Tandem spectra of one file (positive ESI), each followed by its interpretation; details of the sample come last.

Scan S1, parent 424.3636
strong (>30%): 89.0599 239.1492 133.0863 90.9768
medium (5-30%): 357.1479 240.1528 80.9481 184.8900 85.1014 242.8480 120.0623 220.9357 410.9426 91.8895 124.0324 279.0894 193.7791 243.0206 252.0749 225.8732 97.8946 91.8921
[M+NH4]+ of C22H46O6; a weak lead is Laureth-5, CCCCCCCCCCCCOCCOCCOCCOCCOCCO or something close to it. Class: Organooxygen compounds. This scan alone may not settle the call. It comes off at 7.2 min.
Structure candidates for C22H46O6 [M+NH4]+, most likely first: Laureth-5, CCCCCCCCCCCCOCCOCCOCCOCCOCCO: 0.22; CCCCCCCCCCC(C)OCCOCCOCCOCCOCCO: 0.13; CCCCCCCCCC(CC)OCCOCCOCCOCCOCCO: 0.10; something else: 0.55

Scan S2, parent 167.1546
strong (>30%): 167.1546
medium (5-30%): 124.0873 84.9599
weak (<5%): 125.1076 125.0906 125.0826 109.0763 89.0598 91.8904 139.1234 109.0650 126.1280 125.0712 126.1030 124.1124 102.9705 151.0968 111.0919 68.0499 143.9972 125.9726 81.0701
Mass differences fit C2H4 to 139.1234, C3H6 to 125.1076. Tentative composition C10H19N2+. The call may need more than this one scan. It comes off at 7.2 min.

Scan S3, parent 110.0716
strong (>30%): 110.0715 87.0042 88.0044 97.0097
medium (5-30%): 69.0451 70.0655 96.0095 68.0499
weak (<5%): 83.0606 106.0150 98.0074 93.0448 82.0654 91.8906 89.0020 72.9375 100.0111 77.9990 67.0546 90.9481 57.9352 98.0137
Composition C5H8N3+; not identified further. This scan alone may not settle the call. Some main peaks are unassigned, so the spectrum may be mixed. It comes off at 7.2 min.

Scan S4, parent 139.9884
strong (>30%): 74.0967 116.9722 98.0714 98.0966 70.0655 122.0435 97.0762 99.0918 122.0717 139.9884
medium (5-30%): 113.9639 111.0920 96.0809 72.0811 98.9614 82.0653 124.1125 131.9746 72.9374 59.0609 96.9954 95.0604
Unassigned. It comes off at 7.2 min.

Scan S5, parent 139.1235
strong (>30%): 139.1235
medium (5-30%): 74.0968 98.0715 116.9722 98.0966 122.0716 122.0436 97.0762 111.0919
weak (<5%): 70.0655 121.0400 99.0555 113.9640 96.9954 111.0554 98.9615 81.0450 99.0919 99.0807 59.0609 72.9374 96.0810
Mass differences fit C2H4 to 111.0919, C3H6 to 97.0762. Tentative composition C8H15N2+. The call may need more than this one scan. It comes off at 7.2 min.

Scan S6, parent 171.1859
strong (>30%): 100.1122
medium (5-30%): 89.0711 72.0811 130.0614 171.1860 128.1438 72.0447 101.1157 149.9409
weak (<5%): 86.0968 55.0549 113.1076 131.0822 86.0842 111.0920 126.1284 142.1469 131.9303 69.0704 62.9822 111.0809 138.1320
Fragment formulas: 128.1438 C8H18N+, 100.1122 C6H14N+, 72.0811 C4H10N+. Ion C10H23N2+, likely [M+H]+ of C10H22N2; structure open. It comes off at 7.2 min.

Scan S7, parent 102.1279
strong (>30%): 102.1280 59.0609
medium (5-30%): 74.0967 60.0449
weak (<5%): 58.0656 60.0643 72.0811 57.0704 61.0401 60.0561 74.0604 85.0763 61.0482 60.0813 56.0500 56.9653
Mass differences fit C2H4 to 74.0967. Fragment formulas: 74.0967 C4H12N+, 72.0811 C4H10N+, 58.0656 C3H8N+. Composition C6H16N+; not identified further. It comes off at 7.2 min.

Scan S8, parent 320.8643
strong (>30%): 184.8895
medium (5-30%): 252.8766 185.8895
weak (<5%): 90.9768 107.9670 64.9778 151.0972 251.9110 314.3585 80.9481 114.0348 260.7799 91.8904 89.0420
Likely inorganic or metal-containing ion. It comes off at 7.2 min.

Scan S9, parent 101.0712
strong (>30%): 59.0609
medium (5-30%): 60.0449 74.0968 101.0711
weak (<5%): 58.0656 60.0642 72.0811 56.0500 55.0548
Mass differences fit C2H2O to 59.0609. Main product ions: 60.0449 C2H6NO+, 59.0609 C2H7N2+. Ion C4H9N2O+, likely [M+H]+ of C4H8N2O; structure open. It comes off at 7.3 min.
Structure candidates for C4H8N2O [M+H]+, most likely first: N-(1-aminoethenyl)acetamide, C=C(N)NC(C)=O: 0.19; N-(methyliminomethyl)acetamide, CN=CNC(C)=O: 0.07; something else: 0.74

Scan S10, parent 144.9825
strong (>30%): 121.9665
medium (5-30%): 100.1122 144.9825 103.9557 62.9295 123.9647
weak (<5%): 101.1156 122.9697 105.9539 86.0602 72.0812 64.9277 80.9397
Likely inorganic or metal-containing ion. It comes off at 7.3 min.

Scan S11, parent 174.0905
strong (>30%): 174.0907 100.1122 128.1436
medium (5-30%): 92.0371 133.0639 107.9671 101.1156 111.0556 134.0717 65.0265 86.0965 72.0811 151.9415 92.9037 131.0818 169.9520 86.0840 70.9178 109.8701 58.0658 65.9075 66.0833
By mass alone: 100.1122 C6H14N+, 86.0965 C5H12N+, 72.0811 C4H10N+. It comes off at 7.3 min.

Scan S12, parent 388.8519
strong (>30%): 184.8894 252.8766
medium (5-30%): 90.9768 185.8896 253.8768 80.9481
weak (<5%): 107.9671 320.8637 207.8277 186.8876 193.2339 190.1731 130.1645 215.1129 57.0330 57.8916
Likely inorganic or metal-containing ion. It comes off at 7.3 min.

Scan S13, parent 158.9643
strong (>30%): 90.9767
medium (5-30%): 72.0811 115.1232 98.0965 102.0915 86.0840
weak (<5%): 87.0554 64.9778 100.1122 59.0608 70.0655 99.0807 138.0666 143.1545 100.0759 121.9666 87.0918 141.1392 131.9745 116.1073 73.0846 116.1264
Likely inorganic or metal-containing ion. This scan alone may not settle the call. It comes off at 7.3 min.

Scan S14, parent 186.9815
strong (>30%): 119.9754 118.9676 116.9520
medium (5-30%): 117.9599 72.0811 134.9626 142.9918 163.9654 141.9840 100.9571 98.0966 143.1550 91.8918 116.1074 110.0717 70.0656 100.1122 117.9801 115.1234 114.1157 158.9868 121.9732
Likely inorganic or metal-containing ion. It comes off at 7.3 min.

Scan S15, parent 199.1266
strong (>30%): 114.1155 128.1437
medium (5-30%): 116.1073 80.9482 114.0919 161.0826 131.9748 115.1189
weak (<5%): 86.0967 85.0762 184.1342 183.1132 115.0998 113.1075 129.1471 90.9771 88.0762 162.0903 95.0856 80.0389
No annotation. It comes off at 7.3 min.

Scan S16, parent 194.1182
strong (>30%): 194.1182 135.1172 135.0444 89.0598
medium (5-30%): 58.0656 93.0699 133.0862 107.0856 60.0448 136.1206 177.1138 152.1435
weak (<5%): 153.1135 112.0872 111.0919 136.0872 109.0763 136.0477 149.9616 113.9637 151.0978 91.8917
Mass differences fit C3H9N to 135.0444. Tentative composition C11H16NO2+. It comes off at 7.3 min.
Structure candidates, most likely first: (3-carboxyphenyl)methyl-trimethylazanium, C[N+](C)(C)Cc1cccc(C(=O)O)c1 as [M]+: 0.30; (4-carboxyphenyl)methyl-trimethylazanium, C[N+](C)(C)Cc1ccc(C(=O)O)cc1 as [M]+: 0.17; 1,3-Benzodioxolylbutanamine, CCC(N)Cc1ccc2c(c1)OCO2 as [M+H]+: 0.07; something else: 0.46

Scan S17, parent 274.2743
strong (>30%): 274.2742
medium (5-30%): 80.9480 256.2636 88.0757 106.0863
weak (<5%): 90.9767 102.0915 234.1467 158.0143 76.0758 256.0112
Mass differences fit H2O to 256.2636. Composition C16H36NO2+; not identified further. Class: Fatty Acyls. It comes off at 7.4 min.

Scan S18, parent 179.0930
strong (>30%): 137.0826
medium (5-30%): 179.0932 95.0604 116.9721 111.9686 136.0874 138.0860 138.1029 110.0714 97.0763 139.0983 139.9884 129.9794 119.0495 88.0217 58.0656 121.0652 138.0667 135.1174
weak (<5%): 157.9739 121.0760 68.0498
Mass differences fit C2H2O to 137.0826, HNCO to 136.0874. Fragments: 137.0826 C6H9N4+, 136.0874 C7H10N3+, 95.0604 C5H7N2+. Ion C8H11N4O+, likely [M+H]+ of C8H10N4O; structure open. It comes off at 7.4 min.

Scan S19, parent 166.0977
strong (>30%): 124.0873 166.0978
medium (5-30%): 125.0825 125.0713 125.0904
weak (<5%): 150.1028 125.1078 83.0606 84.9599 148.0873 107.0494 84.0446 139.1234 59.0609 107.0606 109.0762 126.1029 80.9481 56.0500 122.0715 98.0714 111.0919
Mass differences fit C2H2O to 124.0873. Fragment formulas: 125.0713 C6H9N2O+, 124.0873 C6H10N3+, 83.0606 C4H7N2+. Ion C8H12N3O+, likely [M+H]+ of C8H11N3O; structure open. It comes off at 7.4 min.
Structure candidates for C8H11N3O [M+H]+, most likely first: N-(2,5-dimethylpyrimidin-4-yl)acetamide, CC(=O)Nc1nc(C)ncc1C (in silico): 0.09; CC(=O)Nc1cnc(C)nc1C (in silico): 0.04; CC(=O)Nc1nc(C)cnc1C (in silico): 0.04; something else: 0.83

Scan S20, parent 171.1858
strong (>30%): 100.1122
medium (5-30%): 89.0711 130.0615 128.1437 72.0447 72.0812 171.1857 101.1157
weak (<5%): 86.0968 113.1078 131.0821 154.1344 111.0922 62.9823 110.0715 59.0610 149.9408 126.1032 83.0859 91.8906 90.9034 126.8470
Main product ions: 128.1437 C8H18N+, 100.1122 C6H14N+, 72.0812 C4H10N+. Ion C10H23N2+, likely [M+H]+ of C10H22N2; structure open. It comes off at 7.4 min.

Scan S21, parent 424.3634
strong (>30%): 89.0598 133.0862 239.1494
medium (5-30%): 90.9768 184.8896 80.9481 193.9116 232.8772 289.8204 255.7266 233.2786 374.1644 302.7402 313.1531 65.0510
[M+NH4]+ of C22H46O6; a weak lead is Laureth-5, CCCCCCCCCCCCOCCOCCOCCOCCOCCO or something close to it. Class: Organooxygen compounds. This scan alone may not settle the call. It comes off at 7.4 min.
Structure candidates for C22H46O6 [M+NH4]+, most likely first: Laureth-5, CCCCCCCCCCCCOCCOCCOCCOCCOCCO: 0.22; CCCCCCCCCCC(C)OCCOCCOCCOCCOCCO: 0.13; CCCCCCCCCC(CC)OCCOCCOCCOCCOCCO: 0.10; something else: 0.55

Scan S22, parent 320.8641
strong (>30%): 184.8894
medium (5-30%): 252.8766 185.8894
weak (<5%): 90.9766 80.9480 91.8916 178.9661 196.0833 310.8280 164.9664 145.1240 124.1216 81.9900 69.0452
Likely inorganic or metal-containing ion. It comes off at 7.4 min.

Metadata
Mass spectrometer: Q Exactive
This injection: run type: blank
Project: Nicotine Feeding Response Metabolomics
